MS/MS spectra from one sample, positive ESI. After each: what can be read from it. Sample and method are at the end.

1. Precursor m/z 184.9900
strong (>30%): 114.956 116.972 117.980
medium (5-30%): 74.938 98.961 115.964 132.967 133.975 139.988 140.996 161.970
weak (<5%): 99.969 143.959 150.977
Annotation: Likely inorganic or metal-containing ion. Estimated probability 0.80. Elutes at 7.4 min.

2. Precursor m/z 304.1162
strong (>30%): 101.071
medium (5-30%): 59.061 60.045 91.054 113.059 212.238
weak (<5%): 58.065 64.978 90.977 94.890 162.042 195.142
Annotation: Low-mass fragments fit 101.071 C4H9N2O+, 91.054 C7H7+, 60.045 C2H6NO+, 59.061 C2H7N2+. No formula scored well. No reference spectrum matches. Elutes at 7.2 min.

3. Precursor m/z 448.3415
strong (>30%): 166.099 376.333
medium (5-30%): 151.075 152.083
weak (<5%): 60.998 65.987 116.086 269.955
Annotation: Tentative composition C27H46NO4+. Estimated probability 0.88. Elutes at 7.0 min.
Fragment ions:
151.075 C9H11O2+
166.099 C10H14O2+•
376.333 C25H44O2+•

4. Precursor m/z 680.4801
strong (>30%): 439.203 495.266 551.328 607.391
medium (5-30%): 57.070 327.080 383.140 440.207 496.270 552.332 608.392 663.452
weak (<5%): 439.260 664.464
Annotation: Likely Tris(2,4-di-tert-butylphenyl)phosphate, CC(C)(C)c1ccc(OP(=O)(Oc2ccc(C(C)(C)C)cc2C(C)(C)C)Oc2ccc(C(C)(C)C)cc2C(C)(C)C)c(C(C)(C)C)c1 (C42H63O4P, [M+NH4]+). Estimated probability 0.86. Elutes at 7.5 min.
Structure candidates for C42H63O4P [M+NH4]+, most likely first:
Tris(2,4-di-tert-butylphenyl)phosphate, CC(C)(C)c1ccc(OP(=O)(Oc2ccc(C(C)(C)C)cc2C(C)(C)C)Oc2ccc(C(C)(C)C)cc2C(C)(C)C)c(C(C)(C)C)c1: 86%
none of these: 14%
Fragment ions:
57.070 C4H9+
383.140 C22H24O4P+
439.203 C26H32O4P+
495.266 C30H40O4P+
551.328 C34H48O4P+
607.391 C38H56O4P+ (loss of C4H11N)
663.452 C42H64O4P+ (loss of NH3)

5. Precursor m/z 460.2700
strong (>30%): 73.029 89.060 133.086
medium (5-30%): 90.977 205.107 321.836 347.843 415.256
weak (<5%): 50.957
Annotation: Low-mass fragments fit 89.060 C4H9O2+, 73.029 C3H5O2+. Formula candidates: C26H38NO6+ (score 0.26, explains 69%). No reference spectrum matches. Elutes at 7.1 min.

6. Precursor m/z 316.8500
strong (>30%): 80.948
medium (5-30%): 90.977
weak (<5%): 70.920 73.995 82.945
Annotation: Likely inorganic or metal-containing ion. Estimated probability 0.80. Elutes at 7.1 min.

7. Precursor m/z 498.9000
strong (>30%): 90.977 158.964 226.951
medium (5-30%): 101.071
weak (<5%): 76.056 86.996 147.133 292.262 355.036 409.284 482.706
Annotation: Likely salt cluster ion: C7H3O10F6Na6+. Estimated probability 0.96. Elutes at 7.3 min.

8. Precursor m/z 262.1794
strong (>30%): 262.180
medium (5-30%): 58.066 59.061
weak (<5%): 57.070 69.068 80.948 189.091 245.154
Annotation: Tentative composition C16H24NO2+. A better scan would help confirm this. Estimated probability 0.89. Elutes at 7.1 min.
Structure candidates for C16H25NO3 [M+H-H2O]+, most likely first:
Axomadol, COc1cccc(C2(O)CC(O)CCC2CN(C)C)c1: 30%
none of these: 70%
Fragment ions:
57.070 C4H9+
58.066 C3H8N+
189.091 C12H13O2+ (loss of C4H11N)
245.154 C16H21O2+ (loss of NH3)
262.180 precursor

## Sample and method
Source given for the study: environmental samples
Mass spectrometer: Q Exactive
Preparation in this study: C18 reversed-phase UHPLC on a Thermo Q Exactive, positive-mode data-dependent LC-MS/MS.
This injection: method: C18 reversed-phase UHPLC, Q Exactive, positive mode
Data set: EMP 500 Metabolomics
Accession: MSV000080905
